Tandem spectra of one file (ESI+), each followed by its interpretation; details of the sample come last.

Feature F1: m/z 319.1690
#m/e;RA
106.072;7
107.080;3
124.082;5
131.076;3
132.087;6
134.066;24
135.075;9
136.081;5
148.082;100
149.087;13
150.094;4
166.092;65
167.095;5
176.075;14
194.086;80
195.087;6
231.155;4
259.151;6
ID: Best ion formula, uncertain: C17H23N2O4+. This scan alone may not settle the call. Much of the strong signal is not assigned to this ion. Observed at 4.1 min.

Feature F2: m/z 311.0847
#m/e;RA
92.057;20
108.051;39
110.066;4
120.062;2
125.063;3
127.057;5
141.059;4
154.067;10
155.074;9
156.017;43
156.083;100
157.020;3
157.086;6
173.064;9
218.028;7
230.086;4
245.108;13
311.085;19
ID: [M+H]+ of C12H14N4O4S, probably Sulfadimethoxine, COc1cc(NS(=O)(=O)c2ccc(N)cc2)nc(OC)n1. Likely class: Benzene and substituted derivatives. Confidence 0.80. Observed at 4.1 min.
Structure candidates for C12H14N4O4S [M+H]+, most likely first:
- 80% Sulfadimethoxine, COc1cc(NS(=O)(=O)c2ccc(N)cc2)nc(OC)n1
- 8% Sulfadoxine, COc1ncnc(NS(=O)(=O)c2ccc(N)cc2)c1OC
- 7% sulphamoprine, COc1cc(OC)nc(NS(=O)(=O)c2ccc(N)cc2)n1
- 5% something else
Peaks:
- 127.057: C7H11S+
- 154.067: C11H8N+
- 156.083: C11H10N+
- 173.064: C8H13O2S+
- 218.028: C11H8NO2S+ (loss of CH7N3O2)
- 311.085: C12H15N4O4S+ precursor

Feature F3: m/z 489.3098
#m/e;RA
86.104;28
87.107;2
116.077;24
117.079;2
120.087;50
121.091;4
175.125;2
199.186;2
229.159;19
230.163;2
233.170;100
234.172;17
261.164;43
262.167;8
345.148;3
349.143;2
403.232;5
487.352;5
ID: Ion C26H41N4O5+, likely [M+H]+ of C26H40N4O5; structure open. Much of the strong signal is not assigned to this ion. Observed at 4.1 min.

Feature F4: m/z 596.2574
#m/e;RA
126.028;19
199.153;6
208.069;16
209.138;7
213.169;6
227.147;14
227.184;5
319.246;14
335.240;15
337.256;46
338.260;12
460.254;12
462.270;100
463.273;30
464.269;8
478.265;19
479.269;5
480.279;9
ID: Tentatively 3-Sulfocholyltaurine, CC(CCC(=O)NCCS(=O)(=O)O)C1CCC2C3C(O)CC4CC(OS(=O)(=O)O)CCC4(C)C3CC(O)C12C or a related isomer (C26H45NO10S2, [M+H]+). Likely class: Steroids and steroid derivatives. Confidence 0.52. Observed at 4.1 min.
Structure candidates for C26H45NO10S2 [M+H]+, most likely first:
- 40% 3-Sulfocholyltaurine, CC(CCC(=O)NCCS(=O)(=O)O)C1CCC2C3C(O)CC4CC(OS(=O)(=O)O)CCC4(C)C3CC(O)C12C
- 13% CC(CCC(=O)NCCS(=O)(=O)O)C1CCC2C3C(OS(=O)(=O)O)CC4CC(O)CCC4(C)C3CC(O)C12C
- 6% CC(CCC(=O)NCCS(=O)(=O)O)C1CCC2C3C(OS(=O)(=O)O)C(O)C4CC(O)CCC4(C)C3CCC12C
- 41% something else
Peaks:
- 199.153: C12H23S+
- 213.169: C13H25S+
- 227.147: C13H23OS+
- 227.184: C14H27S+

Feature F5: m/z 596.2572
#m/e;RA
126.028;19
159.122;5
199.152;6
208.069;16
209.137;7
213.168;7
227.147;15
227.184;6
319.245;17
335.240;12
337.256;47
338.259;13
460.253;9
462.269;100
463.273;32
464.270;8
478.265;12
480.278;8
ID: Tentatively 3-Sulfocholyltaurine, CC(CCC(=O)NCCS(=O)(=O)O)C1CCC2C3C(O)CC4CC(OS(=O)(=O)O)CCC4(C)C3CC(O)C12C or a related isomer (C26H45NO10S2, [M+H]+). Likely class: Steroids and steroid derivatives. Confidence 0.52. Observed at 4.1 min.
Structure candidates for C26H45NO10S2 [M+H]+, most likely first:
- 40% 3-Sulfocholyltaurine, CC(CCC(=O)NCCS(=O)(=O)O)C1CCC2C3C(O)CC4CC(OS(=O)(=O)O)CCC4(C)C3CC(O)C12C
- 13% CC(CCC(=O)NCCS(=O)(=O)O)C1CCC2C3C(OS(=O)(=O)O)CC4CC(O)CCC4(C)C3CC(O)C12C
- 6% CC(CCC(=O)NCCS(=O)(=O)O)C1CCC2C3C(OS(=O)(=O)O)C(O)C4CC(O)CCC4(C)C3CCC12C
- 41% something else
Peaks:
- 159.122: C9H19S+
- 199.152: C12H23S+
- 209.137: C13H21S+
- 213.168: C13H25S+
- 227.147: C13H23OS+
- 227.184: C14H27S+

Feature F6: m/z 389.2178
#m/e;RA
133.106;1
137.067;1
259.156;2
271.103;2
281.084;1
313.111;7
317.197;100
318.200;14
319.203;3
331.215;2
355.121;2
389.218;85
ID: Best ion formula, uncertain: C17H34NaO8+. Confidence 0.80. Observed at 4.2 min.
Structure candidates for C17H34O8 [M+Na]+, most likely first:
- 37% CCCCOCCOCCOCCOCCOCCOCCC(=O)O
- 63% something else

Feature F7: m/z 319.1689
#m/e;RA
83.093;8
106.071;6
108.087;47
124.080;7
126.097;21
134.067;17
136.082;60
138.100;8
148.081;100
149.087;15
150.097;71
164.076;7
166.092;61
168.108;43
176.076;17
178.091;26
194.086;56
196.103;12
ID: Best ion formula, uncertain: C17H23N2O4+. This scan alone may not settle the call. Much of the strong signal is not assigned to this ion. Observed at 4.2 min.

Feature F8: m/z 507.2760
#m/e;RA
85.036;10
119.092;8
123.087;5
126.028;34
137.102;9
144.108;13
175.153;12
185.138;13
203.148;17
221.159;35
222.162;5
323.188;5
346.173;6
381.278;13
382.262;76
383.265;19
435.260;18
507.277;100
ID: Best ion formula, uncertain: C23H43N2O8S+. Confidence 0.51. Observed at 4.2 min.
Peaks:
- 185.138: C11H21S+
- 203.148: C11H23OS+
- 221.159: C11H25O2S+
- 346.173: C16H28NO5S+
- 507.277: C23H43N2O8S+ precursor

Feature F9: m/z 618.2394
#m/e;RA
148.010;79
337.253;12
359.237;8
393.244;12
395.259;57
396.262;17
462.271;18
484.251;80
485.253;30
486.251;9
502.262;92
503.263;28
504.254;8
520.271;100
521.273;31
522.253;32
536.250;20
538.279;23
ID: Tentatively 3-Sulfocholyltaurine, CC(CCC(=O)NCCS(=O)(=O)O)C1CCC2C3C(O)CC4CC(OS(=O)(=O)O)CCC4(C)C3CC(O)C12C or a related isomer (C26H45NO10S2, [M+Na]+). Likely class: Steroids and steroid derivatives. Confidence 0.51. Observed at 4.2 min.
Structure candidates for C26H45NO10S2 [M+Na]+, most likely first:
- 13% 3-Sulfocholyltaurine, CC(CCC(=O)NCCS(=O)(=O)O)C1CCC2C3C(O)CC4CC(OS(=O)(=O)O)CCC4(C)C3CC(O)C12C
- 9% CC(CCC(=O)NCCS(=O)(=O)O)C1CCC2C3C(OS(=O)(=O)O)CC4CC(O)CCC4(C)C3CC(O)C12C
- 7% CC(CCC(=O)NCCS(=O)(=O)O)C1CCC2C3C(OS(=O)(=O)O)C(O)C4CC(O)CCC4(C)C3CCC12C
- 71% something else
Peaks:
- 520.271: C26H43NNaO6S+ (loss of H2O4S)

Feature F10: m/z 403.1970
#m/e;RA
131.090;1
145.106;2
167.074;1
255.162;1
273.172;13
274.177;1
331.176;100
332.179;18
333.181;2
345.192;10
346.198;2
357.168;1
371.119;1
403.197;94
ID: Ion C17H32NaO9+, likely [M+Na]+ of C17H32O9; structure open. Likely class: Carboxylic acids and derivatives. Confidence 0.83. Observed at 4.3 min.
Structure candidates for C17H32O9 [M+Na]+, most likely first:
- 21% C=CCOCCOCCOCCOCCOCCOCCOCC(=O)O
- 13% C=COCCOCCOCCOCCOCCOCCOCCC(=O)O
- 4% C=CC(=O)OCCOCCOCCOCCOCCOCCOCCO
- 62% something else
Peaks:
- 273.172: C14H25O5+
- 403.197: C17H32NaO9+ precursor

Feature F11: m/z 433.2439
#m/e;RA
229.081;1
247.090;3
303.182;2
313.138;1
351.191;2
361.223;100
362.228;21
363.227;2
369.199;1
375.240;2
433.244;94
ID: Ion C19H38NaO9+, likely [M+Na]+ of C19H38O9; structure open. Likely class: Carboxylic acids and derivatives. Confidence 0.72. Observed at 4.3 min.
Structure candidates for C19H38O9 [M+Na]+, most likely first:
- 23% CCCCOCCOCCOCCOCCOCCOCCOCCC(=O)O
- 77% something else

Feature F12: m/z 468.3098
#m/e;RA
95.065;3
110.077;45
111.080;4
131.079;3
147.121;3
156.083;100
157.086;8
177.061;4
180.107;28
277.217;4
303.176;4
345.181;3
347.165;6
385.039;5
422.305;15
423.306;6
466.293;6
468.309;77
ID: Ion C24H42N3O6+, likely [M+H]+ of C24H41N3O6; structure open. This scan alone may not settle the call. Confidence 0.74. Observed at 4.3 min.
Peaks:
- 156.083: C11H10N+
- 422.305: C23H40N3O4+ (loss of CH2O2)
- 468.309: C24H42N3O6+ precursor

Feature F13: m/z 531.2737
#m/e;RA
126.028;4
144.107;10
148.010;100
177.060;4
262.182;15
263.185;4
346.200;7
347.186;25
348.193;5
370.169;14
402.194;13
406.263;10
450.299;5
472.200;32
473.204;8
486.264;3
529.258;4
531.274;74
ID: Ion C23H44N2NaO8S+, likely [M+Na]+ of C23H44N2O8S; structure open. Confidence 0.89. Observed at 4.4 min.
Structure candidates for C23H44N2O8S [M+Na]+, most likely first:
- 20% C[N+](C)(C)CC(CC(=O)[O-])OC(=O)CCCCCCCCCCCCC(=O)NCCS(=O)(=O)O (in silico)
- 80% something else
Peaks:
- 262.182: C16H24NO2+
- 370.169: C16H29NNaO5S+
- 406.263: C20H40NO5S+
- 472.200: C20H35NNaO8S+ (loss of C3H9N)
- 531.274: C23H44N2NaO8S+ precursor

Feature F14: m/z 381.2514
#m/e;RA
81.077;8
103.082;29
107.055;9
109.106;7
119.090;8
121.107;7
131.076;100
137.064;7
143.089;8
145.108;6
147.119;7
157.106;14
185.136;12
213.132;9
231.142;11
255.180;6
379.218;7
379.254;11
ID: Best ion formula, uncertain: C18H37O8+. Another ion of the same compound would help confirm this. Much of the strong signal is not assigned to this ion. Observed at 4.4 min.

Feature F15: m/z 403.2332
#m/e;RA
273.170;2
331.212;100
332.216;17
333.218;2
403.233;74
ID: Ion C18H36NaO8+, likely [M+Na]+ of C18H36O8; structure open. Confidence 0.85. Observed at 4.4 min.
Structure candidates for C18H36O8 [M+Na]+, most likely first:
- 30% CC(O)COC(C)COC(C)COC(C)COC(C)COCCC(=O)O
- 12% CCC(C)COCCOCCOCCOCCOCCOCCC(=O)O
- 3% CC(O)COC(C)COC(C)COC(C)COC(C)COC(C)C(=O)O (in silico)
- 55% something else

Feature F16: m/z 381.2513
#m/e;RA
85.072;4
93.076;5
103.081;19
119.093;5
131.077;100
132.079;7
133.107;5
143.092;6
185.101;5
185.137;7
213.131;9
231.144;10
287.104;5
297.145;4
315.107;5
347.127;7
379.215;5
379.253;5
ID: Best ion formula, uncertain: C18H37O8+. Another ion of the same compound would help confirm this. Much of the strong signal is not assigned to this ion. Observed at 4.5 min.

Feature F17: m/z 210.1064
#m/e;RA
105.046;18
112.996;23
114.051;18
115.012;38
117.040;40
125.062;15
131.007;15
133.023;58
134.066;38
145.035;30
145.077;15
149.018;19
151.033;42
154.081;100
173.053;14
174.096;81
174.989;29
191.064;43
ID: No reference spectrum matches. No confident formula. Precursor loses C3H9N to 151.033. Observed at 4.5 min.

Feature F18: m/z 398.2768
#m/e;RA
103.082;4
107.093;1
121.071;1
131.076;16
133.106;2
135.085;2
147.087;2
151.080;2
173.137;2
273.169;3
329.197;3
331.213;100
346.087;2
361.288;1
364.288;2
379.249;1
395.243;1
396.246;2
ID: Ion C18H40NO8+, likely [M+NH4]+ of C18H36O8; structure open. Another ion of the same compound would help confirm this. Confidence 0.78. Observed at 4.5 min.
Peaks:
- 331.213: C17H31O6+ (loss of CH9NO2)

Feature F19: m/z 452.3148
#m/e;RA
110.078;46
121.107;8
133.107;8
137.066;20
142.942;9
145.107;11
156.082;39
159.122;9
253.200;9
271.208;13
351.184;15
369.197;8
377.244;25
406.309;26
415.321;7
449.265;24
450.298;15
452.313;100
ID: The ion is C24H42N3O5+. This scan alone may not settle the call. Observed at 4.6 min.

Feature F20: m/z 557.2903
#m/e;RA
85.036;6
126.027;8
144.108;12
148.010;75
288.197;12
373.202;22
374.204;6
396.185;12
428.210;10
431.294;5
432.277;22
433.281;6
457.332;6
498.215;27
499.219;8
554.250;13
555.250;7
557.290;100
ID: Best ion formula, uncertain: C25H46N2NaO8S+. Another ion of the same compound would help confirm this. Confidence 0.53. Observed at 4.6 min.
Peaks:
- 396.185: C18H31NNaO5S+
- 457.332: C24H45N2O6+ (loss of CHNaO2S)
- 498.215: C22H37NNaO8S+ (loss of C3H9N)
- 557.290: C25H46N2NaO8S+ precursor

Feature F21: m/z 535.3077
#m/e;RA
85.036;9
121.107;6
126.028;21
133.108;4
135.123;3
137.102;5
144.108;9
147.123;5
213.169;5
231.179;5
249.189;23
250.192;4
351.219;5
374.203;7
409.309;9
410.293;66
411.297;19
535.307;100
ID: Best ion formula, uncertain: C25H47N2O8S+. Confidence 0.64. Observed at 4.6 min.
Structure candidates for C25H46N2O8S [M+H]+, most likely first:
- 22% C[N+](C)(C)CC(CC(=O)[O-])OC(=O)CCCCCCCC=CCCCCCC(=O)NCCS(=O)(=O)O (in silico)
- 78% something else
Peaks:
- 213.169: C13H25S+
- 231.179: C13H27OS+
- 249.189: C13H29O2S+
- 374.203: C18H32NO5S+
- 535.307: C25H47N2O8S+ precursor

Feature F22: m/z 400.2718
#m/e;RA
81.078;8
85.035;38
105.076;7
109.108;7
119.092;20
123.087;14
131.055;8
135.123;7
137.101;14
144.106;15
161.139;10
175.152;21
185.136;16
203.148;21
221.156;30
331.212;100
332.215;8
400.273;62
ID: The ion is C21H38NO6+. Observed at 4.7 min.

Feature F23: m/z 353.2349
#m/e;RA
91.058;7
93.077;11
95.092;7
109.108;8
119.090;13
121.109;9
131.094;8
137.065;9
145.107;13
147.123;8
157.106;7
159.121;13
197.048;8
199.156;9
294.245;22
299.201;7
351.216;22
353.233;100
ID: Best ion formula, uncertain: C20H33O5+. Observed at 4.7 min.

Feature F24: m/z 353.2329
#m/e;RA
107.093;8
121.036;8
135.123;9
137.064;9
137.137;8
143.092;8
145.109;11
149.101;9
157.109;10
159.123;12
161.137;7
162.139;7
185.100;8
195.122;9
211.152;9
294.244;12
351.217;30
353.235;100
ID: The ion is C20H33O5+. This scan alone may not settle the call. Observed at 4.7 min.

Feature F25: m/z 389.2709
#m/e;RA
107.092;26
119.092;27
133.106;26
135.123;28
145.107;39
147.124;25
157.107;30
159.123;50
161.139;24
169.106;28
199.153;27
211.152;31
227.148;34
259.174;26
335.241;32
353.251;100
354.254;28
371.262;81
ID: Ion C24H37O4+, likely [M+H]+ of C24H36O4; structure open. Much of the strong signal is not assigned to this ion. Observed at 4.7 min.

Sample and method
Sample origin: Mus musculus
Mass spectrometer: impact
Infection phase: post
Health: Chagas disease (infected)
Extract: 50% methanol
Treatment: Trypanosoma cruzi infection (CL+Luc)
Material: feces
Time: day 21 post-infection
Latitude and longitude as deposited: 32.84 N, 117.26 W
Method: LC-MS C18 positive ESI, maXis Impact
